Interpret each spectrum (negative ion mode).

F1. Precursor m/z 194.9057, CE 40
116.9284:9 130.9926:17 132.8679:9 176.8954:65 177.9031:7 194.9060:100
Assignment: Reads as inorganic or metal-containing ion. Confidence 0.80. Retention time: 0.7 min.

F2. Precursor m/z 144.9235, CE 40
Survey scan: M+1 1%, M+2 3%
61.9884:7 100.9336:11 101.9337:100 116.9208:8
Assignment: Reads as inorganic or metal-containing ion. Confidence 0.80. Retention time: 0.7 min.

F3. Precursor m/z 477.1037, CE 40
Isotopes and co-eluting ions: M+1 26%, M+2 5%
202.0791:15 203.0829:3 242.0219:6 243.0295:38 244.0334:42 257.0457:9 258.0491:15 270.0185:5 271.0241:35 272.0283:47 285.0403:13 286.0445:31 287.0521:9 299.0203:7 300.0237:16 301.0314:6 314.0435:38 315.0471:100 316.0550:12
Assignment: The ion is C22H21O12-. A better scan would help confirm this. Some main peaks are unassigned, so the spectrum may be mixed. Retention time: 0.6 min.

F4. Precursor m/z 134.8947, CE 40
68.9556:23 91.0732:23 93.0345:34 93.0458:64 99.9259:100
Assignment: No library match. Formula: undetermined. Retention time: 0.6 min.

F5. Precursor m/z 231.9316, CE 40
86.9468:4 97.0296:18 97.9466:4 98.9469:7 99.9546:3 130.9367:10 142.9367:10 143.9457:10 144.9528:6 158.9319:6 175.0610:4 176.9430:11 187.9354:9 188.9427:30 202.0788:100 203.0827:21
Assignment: Reads as inorganic or metal-containing ion. Confidence 0.80. Retention time: 0.6 min.

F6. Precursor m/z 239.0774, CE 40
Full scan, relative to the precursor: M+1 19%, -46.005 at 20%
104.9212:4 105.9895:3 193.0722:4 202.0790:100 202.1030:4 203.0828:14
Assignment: Ion formula probably C8H15O8-. Some main peaks are unassigned, so the spectrum may be mixed. Retention time: 0.7 min.

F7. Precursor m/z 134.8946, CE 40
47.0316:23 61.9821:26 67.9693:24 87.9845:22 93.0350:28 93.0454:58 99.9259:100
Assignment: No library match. Formula: undetermined. Retention time: 0.7 min.

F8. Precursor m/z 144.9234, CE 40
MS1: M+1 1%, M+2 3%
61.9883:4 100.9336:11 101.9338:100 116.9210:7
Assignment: Reads as inorganic or metal-containing ion. Confidence 0.80. Retention time: 0.6 min.

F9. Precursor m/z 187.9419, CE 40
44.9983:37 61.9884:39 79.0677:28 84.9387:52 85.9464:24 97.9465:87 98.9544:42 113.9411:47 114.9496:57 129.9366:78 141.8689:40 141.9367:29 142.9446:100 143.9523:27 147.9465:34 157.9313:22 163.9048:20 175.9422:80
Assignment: Reads as inorganic or metal-containing ion. Confidence 0.80. Retention time: 0.7 min.

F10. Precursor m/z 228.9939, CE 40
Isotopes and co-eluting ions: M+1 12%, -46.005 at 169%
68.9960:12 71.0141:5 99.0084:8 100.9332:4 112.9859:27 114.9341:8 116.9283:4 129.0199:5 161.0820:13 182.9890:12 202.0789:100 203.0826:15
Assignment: Ion formula probably C4H3F6O4-. Some main peaks are unassigned, so the spectrum may be mixed. Retention time: 0.6 min.

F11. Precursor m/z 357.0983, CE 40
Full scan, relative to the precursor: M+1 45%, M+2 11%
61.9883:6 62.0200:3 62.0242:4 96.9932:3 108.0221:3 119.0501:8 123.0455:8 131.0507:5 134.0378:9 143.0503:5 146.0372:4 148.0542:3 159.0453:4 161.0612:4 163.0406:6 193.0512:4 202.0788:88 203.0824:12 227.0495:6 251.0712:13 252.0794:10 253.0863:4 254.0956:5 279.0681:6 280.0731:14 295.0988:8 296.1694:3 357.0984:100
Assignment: Ion C19H17O7-, likely [M-H]- of C19H18O7; structure open. Confidence 0.73. Retention time: 0.6 min.
Fragment ions: 119.0501 = C8H7O-; 123.0455 = C7H7O2-; 131.0507 = C9H7O-; 143.0503 = C10H7O-; 159.0453 = C10H7O2-; 161.0612 = C10H9O2-; 163.0406 = C9H7O3-; 193.0512 = C10H9O4-; 251.0712 = C16H11O3-; 252.0794 = C16H12O3-•; 253.0863 = C16H13O3-; 357.0984 = C19H17O7- precursor

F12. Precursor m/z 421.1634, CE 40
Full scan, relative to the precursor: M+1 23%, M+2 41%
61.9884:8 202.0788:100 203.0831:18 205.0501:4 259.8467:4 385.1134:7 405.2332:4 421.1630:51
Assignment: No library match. Formula: undetermined. Retention time: 0.7 min.

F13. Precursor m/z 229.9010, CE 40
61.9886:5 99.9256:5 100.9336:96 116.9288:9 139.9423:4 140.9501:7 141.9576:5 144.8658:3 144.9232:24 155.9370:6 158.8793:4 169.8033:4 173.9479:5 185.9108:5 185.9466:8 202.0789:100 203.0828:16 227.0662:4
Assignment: Reads as inorganic or metal-containing ion. Confidence 0.80. Retention time: 0.7 min.

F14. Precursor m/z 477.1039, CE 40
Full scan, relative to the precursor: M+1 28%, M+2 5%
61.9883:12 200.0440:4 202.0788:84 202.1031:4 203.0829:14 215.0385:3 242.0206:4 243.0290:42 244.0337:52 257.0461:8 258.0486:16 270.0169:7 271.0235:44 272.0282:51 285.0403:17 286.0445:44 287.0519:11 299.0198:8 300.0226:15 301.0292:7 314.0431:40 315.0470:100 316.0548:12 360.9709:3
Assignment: The ion is C22H21O12-. Retention time: 0.7 min.

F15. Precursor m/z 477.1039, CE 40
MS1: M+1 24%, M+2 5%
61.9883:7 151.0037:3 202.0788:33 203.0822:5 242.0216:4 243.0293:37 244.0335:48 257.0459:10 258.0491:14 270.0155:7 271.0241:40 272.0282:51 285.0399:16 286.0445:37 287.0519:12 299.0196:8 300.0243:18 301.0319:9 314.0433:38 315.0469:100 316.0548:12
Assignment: The ion is C22H21O12-. Retention time: 0.6 min.

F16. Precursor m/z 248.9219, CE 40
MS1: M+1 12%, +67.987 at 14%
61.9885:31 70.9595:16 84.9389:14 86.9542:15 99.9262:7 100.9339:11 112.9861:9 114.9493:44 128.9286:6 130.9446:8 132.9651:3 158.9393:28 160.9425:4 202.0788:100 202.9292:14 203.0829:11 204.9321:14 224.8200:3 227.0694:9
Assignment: Reads as inorganic or metal-containing ion. Confidence 0.80. Retention time: 0.7 min.

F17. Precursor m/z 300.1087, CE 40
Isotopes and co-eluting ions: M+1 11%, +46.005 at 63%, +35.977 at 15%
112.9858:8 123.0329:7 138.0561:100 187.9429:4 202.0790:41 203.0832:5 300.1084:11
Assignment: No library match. Formula: undetermined. Precursor loses C6H10O5 to 138.0561. Retention time: 0.7 min.

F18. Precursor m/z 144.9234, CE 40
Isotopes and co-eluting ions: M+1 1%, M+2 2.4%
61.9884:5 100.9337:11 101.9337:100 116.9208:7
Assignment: Reads as inorganic or metal-containing ion. Confidence 0.80. Retention time: 0.6 min.

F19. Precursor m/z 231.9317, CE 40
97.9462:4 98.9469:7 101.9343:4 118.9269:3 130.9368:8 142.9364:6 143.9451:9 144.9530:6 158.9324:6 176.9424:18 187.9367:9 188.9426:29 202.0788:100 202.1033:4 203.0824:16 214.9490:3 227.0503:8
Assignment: Reads as inorganic or metal-containing ion. Confidence 0.80. Retention time: 0.7 min.

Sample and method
Instrument: Thermo Orbitrap Exploris 240
Run type: pooled QC
Sample metadata: treatment factor: No Treatment; material: Plant; chromatography: HILIC; Acquity BEH (50 mm length × 2.1 mm i.d. 1.7 µm particle size); tissue factor: Pooled Sample
Project: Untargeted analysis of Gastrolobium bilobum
